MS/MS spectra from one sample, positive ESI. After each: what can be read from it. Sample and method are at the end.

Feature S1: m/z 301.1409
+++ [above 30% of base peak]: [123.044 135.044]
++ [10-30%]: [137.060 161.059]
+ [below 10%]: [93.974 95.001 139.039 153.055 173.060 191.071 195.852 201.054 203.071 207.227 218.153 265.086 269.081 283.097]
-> Ion C16H22NaO4+, likely [M+Na]+ of C16H22O4; structure open. Likely class: Benzene and substituted derivatives. Another ion of the same compound would help confirm this. It comes off at 3.3 min.
Peaks: m/z 203.071 C12H11O3+ (C4H11NaO lost); m/z 173.060 C11H9O2+; m/z 161.059 C10H9O2+; m/z 137.060 C8H9O2+; m/z 135.044 C8H7O2+; m/z 123.044 C7H7O2+

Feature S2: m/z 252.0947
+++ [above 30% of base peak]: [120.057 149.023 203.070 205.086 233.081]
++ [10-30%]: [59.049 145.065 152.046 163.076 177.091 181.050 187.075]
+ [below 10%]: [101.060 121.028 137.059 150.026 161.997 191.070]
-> Ion C13H15O5+, likely [M+H]+ of C13H14O5; structure open. The selected precursor is its M+1 isotope peak. It comes off at 3.3 min.

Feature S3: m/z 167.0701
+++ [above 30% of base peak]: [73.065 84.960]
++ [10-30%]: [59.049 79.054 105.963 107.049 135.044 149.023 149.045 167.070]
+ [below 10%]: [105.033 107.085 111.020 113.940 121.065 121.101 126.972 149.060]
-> Ion C9H11O3+, likely [M+H]+ of C9H10O3; structure open. Some main peaks are unassigned, so the spectrum may be mixed. It comes off at 3.4 min.

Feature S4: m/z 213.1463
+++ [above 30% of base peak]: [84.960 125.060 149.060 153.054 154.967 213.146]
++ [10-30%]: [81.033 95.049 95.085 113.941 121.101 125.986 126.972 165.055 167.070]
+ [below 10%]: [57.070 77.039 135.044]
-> Ion formula probably C10H22NaO3+. Another ion of the same compound would help confirm this. Some main peaks are unassigned, so the spectrum may be mixed. It comes off at 3.2 min.

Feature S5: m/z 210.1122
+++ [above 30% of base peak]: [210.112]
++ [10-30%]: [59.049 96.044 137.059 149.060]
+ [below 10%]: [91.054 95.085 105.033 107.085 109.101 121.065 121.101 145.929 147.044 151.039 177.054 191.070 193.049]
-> Ion C11H16NO3+, likely [M+H]+ of C11H15NO3; structure open. It comes off at 3.3 min.
Peaks: m/z 210.112 precursor; m/z 151.039 C8H7O3+ (C3H9N lost); m/z 149.060 C9H9O2+ (C2H7NO lost); m/z 147.044 C9H7O2+ (C2H9NO lost); m/z 137.059 C8H9O2+ (C3H7NO lost); m/z 121.101 C9H13+ (C2H3NO3 lost); m/z 121.065 C8H9O+ (C3H7NO2 lost); m/z 109.101 C8H13+; m/z 107.085 C8H11+; m/z 105.033 C7H5O+; m/z 96.044 C5H6NO+; m/z 95.085 C7H11+; m/z 91.054 C7H7+; m/z 59.049 C3H7O+

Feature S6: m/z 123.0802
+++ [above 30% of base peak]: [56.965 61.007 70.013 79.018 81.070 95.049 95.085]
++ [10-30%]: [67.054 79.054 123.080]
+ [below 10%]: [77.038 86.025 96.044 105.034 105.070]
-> Ion C8H11O+, likely [M+H]+ of C8H10O; structure open. It comes off at 3.3 min.
Structure candidates for C8H10O [M+H]+, most likely first: 1-Phenylethanol, CC(O)c1ccccc1, p=0.09; 2-Methylbenzyl alcohol, Cc1ccccc1CO, p=0.05; 3-methylbenzyl alcohol, Cc1cccc(CO)c1, p=0.04; not listed, p=0.82
Peaks: m/z 123.080 precursor; m/z 95.085 C7H11+ (CO lost); m/z 95.049 C6H7O+ (C2H4 lost); m/z 81.070 C6H9+ (C2H2O lost); m/z 79.054 C6H7+ (C2H4O lost); m/z 79.018 C5H3O+ (C3H8 lost); m/z 67.054 C5H7+ (C3H4O lost)

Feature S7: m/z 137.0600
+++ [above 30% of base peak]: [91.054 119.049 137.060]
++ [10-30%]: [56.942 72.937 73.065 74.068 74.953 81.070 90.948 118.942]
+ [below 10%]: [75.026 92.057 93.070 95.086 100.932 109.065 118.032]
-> Ion C8H9O2+, likely [M+H]+ of C8H8O2; structure open. It comes off at 3.3 min.
Structure candidates for C8H8O2 [M+H]+, most likely first: Phenylacetic acid, O=C(O)Cc1ccccc1, p=0.07; 7,7a-dihydro-4H-1-benzofuran-2-one, O=C1C=C2CC=CCC2O1, p=0.06; 4-ethylcyclohexa-3,5-diene-1,2-dione, CCC1=CC(=O)C(=O)C=C1, p=0.05; not listed, p=0.82
Peaks: m/z 137.060 precursor; m/z 119.049 C8H7O+ (H2O lost); m/z 109.065 C7H9O+ (CO lost); m/z 93.070 C7H9+ (CO2 lost); m/z 91.054 C7H7+ (CH2O2 lost); m/z 81.070 C6H9+ (C2O2 lost)

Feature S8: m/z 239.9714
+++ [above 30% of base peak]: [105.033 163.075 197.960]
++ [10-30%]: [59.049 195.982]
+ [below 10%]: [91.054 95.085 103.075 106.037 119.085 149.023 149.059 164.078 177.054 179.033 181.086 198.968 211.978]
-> Mass differences fit C2H2O to 197.960, CO2 to 195.982. It comes off at 3.3 min.

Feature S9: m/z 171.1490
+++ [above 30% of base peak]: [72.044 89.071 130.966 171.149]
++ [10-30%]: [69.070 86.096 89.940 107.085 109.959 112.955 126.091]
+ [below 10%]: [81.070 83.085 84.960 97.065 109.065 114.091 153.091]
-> [M+H]+ of C9H18N2O; a weak lead is 3-Cyclohexyl-1,1-dimethylurea, CN(C)C(=O)NC1CCCCC1 or something close to it. It comes off at 3.3 min.
Structure candidates for C9H18N2O [M+H]+, most likely first: 3-Cyclohexyl-1,1-dimethylurea, CN(C)C(=O)NC1CCCCC1, p=0.20; not listed, p=0.80
Peaks: m/z 171.149 precursor; m/z 126.091 C7H12NO+ (C2H7N lost); m/z 114.091 C6H12NO+ (C3H7N lost); m/z 107.085 C8H11+ (CH8N2O lost); m/z 97.065 C6H9O+ (C3H10N2 lost); m/z 89.071 C3H9N2O+ (C6H10 lost); m/z 86.096 C5H12N+ (C4H7NO lost); m/z 83.085 C6H11+ (C3H8N2O lost); m/z 81.070 C6H9+ (C3H10N2O lost); m/z 72.044 C3H6NO+ (C6H13N lost); m/z 69.070 C5H9+

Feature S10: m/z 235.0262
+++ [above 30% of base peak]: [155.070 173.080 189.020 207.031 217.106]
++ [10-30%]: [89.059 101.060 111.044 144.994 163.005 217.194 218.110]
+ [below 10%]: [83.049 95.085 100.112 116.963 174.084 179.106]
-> Mass differences fit CO to 207.031, CH2O2 to 189.020, SO3 to 155.070. Fragments with one fitting formula: 95.085 C7H11+, 89.059 C4H9O2+. It comes off at 3.1 min.

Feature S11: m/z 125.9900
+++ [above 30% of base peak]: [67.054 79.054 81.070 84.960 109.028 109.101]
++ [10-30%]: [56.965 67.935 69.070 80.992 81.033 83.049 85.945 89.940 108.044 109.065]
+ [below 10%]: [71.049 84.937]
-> No confident match or formula. It comes off at 3.1 min.

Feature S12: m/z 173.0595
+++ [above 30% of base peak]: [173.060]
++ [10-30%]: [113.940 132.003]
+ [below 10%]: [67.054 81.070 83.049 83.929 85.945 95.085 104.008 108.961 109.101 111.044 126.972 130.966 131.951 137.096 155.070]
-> The ion is C11H9O2+. Possibly formed in the source. It comes off at 3.4 min.

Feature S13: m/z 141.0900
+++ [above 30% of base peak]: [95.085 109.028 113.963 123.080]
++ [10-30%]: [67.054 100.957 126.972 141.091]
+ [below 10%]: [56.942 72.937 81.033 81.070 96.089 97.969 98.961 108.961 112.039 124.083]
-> Ion formula probably C8H13O2+. It comes off at 3.3 min.
Peaks: m/z 141.091 precursor; m/z 123.080 C8H11O+ (H2O lost); m/z 95.085 C7H11+ (CH2O2 lost); m/z 81.070 C6H9+ (C2H4O2 lost); m/z 81.033 C5H5O+ (C3H8O lost); m/z 67.054 C5H7+ (C3H6O2 lost)

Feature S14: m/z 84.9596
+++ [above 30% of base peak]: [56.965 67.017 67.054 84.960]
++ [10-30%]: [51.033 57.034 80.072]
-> Mass differences fit CO to 56.965. It comes off at 3.3 min.

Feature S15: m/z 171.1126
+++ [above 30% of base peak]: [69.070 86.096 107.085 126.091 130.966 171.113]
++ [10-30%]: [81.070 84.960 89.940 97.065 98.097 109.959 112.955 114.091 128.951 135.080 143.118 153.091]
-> Ion formula probably C8H15N2O2+. It comes off at 3.2 min.

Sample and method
Listed for the study as a whole: Bacteria, Fungi
Mass spectrometer: Q Exactive Plus
Study design: Thirty wood species were naturally inoculated, wetted and held at high humidity to study how wood extractive chemistry relates to microbial growth. Wood shavings and surface swab extracts were profiled by reverse phase LC-MS/MS.
Material: wood shavings extract
Extract: 50% methanol soak
Method: reverse phase LC-MS/MS, Q Exactive Plus
Data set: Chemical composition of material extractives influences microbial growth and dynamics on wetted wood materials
Keywords: metabolomics, built environment, wood
MassIVE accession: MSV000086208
